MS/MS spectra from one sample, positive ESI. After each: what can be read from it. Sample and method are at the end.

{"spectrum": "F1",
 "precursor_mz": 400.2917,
 "peaks": [[383.2647,999,"C18H39O8+ (NH3 lost)"],[89.0600,881,"C4H9O2+"],[103.0759,581,"C5H11O2+"],[147.1006,362,"C7H15O3+"],[133.0854,328,"C6H13O3+"],[400.2919,257,"precursor"],[384.2693,183],[191.1272,147,"C9H19O4+"],[101.0600,121,"C5H9O2+"],[161.1157,119,"C8H17O3+"],[205.1420,97,"C10H21O4+"],[117.0909,88,"C6H13O2+"],[87.0442,60,"C4H7O2+"],[249.1716,59]]}
ID: Ion C18H42NO8+, likely [M+NH4]+ of C18H38O8; structure open. Class: Organooxygen compounds. RT = 2.2 min Energy setting: 20.

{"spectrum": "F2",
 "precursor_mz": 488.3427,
 "peaks": [[89.0602,999,"C4H9O2+"],[488.3440,736,"precursor"],[133.0856,613,"C6H13O3+"],[103.0760,466,"C5H11O2+"],[471.3176,385,"C22H47O10+ (NH3 lost)"],[147.1005,347,"C7H15O3+"],[486.3633,165],[177.1113,134,"C8H17O4+"],[101.0601,117,"C5H9O2+"],[486.3296,107],[101.0967,102,"C6H13O+"],[191.1273,102,"C9H19O4+"],[472.3215,101],[478.8264,85]]}
ID: Ion C22H50NO10+, likely [M+NH4]+ of C22H46O10; structure open. Class: Organooxygen compounds. RT = 2.1 min Energy setting: 20.

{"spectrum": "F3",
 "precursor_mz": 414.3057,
 "peaks": [[397.2805,999,"C19H41O8+ (NH3 lost)"],[89.0601,820,"C4H9O2+"],[103.0760,698,"C5H11O2+"],[147.1008,352,"C7H15O3+"],[414.3080,305,"precursor"],[161.1167,240,"C8H17O3+"],[398.2832,225],[133.0858,196,"C6H13O3+"],[117.0915,172,"C6H13O2+"],[101.0604,146,"C5H9O2+"],[205.1430,111,"C10H21O4+"],[87.0443,101,"C4H7O2+"],[101.0968,95,"C6H13O+"],[145.1215,78,"C8H17O2+"]]}
ID: Ion C19H44NO8+, likely [M+NH4]+ of C19H40O8; structure open. RT = 2.1 min Energy setting: 20.

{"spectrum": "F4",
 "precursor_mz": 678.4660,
 "peaks": [[678.4661,999,"precursor"],[133.0854,894,"C6H13O3+"],[89.0601,888,"C4H9O2+"],[676.4747,888],[103.0760,563,"C5H11O2+"],[147.1010,535,"C7H15O3+"],[675.9827,389],[191.1273,317,"C9H19O4+"],[177.1113,284,"C8H17O4+"],[145.1219,234,"C8H17O2+"],[675.4785,184],[101.0965,178,"C6H13O+"],[161.1160,176,"C8H17O3+"],[663.4555,172]]}
ID: Ion C31H68NO14+, likely [M+NH4]+ of C31H64O14; structure open. RT = 2.1 min Energy setting: 20.
Ranked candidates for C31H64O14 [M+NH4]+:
- CCCCOCCOCCOCCOCCOCCOCCOCCOCCOCCOCCOCCOCCOCCOC (in silico) (0.11)
- CCCOCC(C)OCC(C)OCCOCCOCCOCCOCCOCCOCCOCCOCCOCCOCCO (0.04)
- something else (0.85)

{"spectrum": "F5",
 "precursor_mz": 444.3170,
 "peaks": [[89.0601,999,"C4H9O2+"],[427.2900,740,"C20H43O9+ (NH3 lost)"],[444.3174,548,"precursor"],[133.0853,470,"C6H13O3+"],[103.0758,428,"C5H11O2+"],[147.1010,350,"C7H15O3+"],[257.1743,232],[413.2527,190],[428.2939,152],[191.1269,123,"C9H19O4+"],[101.0599,102,"C5H9O2+"],[177.1117,88,"C8H17O4+"],[171.1005,82,"C9H15O3+"],[117.0909,70,"C6H13O2+"]]}
ID: Ion C20H46NO9+, likely [M+NH4]+ of C20H42O9; structure open. Class: Organooxygen compounds. A better scan would help confirm this. RT = 2.2 min Energy setting: 20.

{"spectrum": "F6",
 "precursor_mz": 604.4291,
 "peaks": [[604.4269,999,"precursor"],[89.0601,879,"C4H9O2+"],[133.0854,699,"C6H13O3+"],[103.0756,549,"C5H11O2+"],[602.4275,487],[147.1008,472,"C7H15O3+"],[191.1266,203,"C9H19O4+"],[177.1110,200,"C8H17O4+"],[145.1216,165,"C8H17O2+"],[101.0966,164,"C6H13O+"],[101.0600,153,"C5H9O2+"],[161.1162,145,"C8H17O3+"],[159.1371,121,"C9H19O2+"],[117.0914,120,"C6H13O2+"]]}
ID: Ion C28H62NO12+, likely [M+NH4]+ of C28H58O12; structure open. Class: Organooxygen compounds. A better scan would help confirm this. RT = 2.1 min Energy setting: 20.

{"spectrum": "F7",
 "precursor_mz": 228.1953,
 "peaks": [[95.0859,999,"C7H11+"],[67.0546,492,"C5H7+"],[81.0698,469,"C6H9+"],[109.1015,443,"C8H13+"],[83.0864,325,"C6H11+"],[69.0704,285,"C5H9+"],[97.1022,195,"C7H13+"],[175.1469,165,"C13H19+ (2 H2O + NH3 lost)"],[193.1581,87,"C13H21O+ (H2O + NH3 lost)"],[123.1165,86,"C9H15+"],[125.0958,77,"C8H13O+"],[93.0700,76,"C7H9+"],[133.1009,76,"C10H13+ (C3H13NO2 lost)"]]}
ID: Composition C13H26NO2+; not identified further. A better scan would help confirm this. RT = 2.2 min Energy setting: 20.

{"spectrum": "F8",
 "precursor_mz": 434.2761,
 "peaks": [[229.1429,999,"C12H21O4+"],[399.2385,549,"C21H35O7+ (H2O + NH3 lost)"],[257.1751,178,"C14H25O4+"],[230.1468,131],[400.2425,126],[171.1004,121,"C9H15O3+"],[89.0601,107,"C4H9O2+"],[417.2484,80,"C21H37O8+ (NH3 lost)"],[125.0960,79,"C8H13O+"],[133.0855,69,"C6H13O3+"],[189.1119,66,"C9H17O4+"],[103.0758,48,"C5H11O2+"],[211.1315,39],[97.1022,33]]}
ID: Ion C21H40NO8+, likely [M+NH4]+ of C21H36O8; structure open. Class: Fatty Acyls. A better scan would help confirm this. RT = 2.2 min Energy setting: 20.
Ranked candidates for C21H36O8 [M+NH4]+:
- 9-[2-(8-carboxyoctanoyloxy)propoxy]-9-oxononanoic acid, CC(COC(=O)CCCCCCCC(=O)O)OC(=O)CCCCCCCC(=O)O (0.07)
- CC(C)(COC(=O)CCCCCCCC(=O)O)COC(=O)CCCCCC(=O)O (in silico) (0.05)
- something else (0.88)

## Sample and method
Source: Homo sapiens
Acquired on: Bruker Impact II QqTOF
Preparation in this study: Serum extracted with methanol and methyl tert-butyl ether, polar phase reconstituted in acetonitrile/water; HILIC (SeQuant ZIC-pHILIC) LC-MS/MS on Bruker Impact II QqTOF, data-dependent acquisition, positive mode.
Sample: clinical group: compensated NAFLD-related cirrhosis; material: serum; method: HILIC; SeQuant ZIC-pHILIC Column; Bruker Impact II QqTOF; chromatography: HILIC; SeQuant ZIC-pHILIC Column
Title: Cirrhosis-related metabolomics study
Repository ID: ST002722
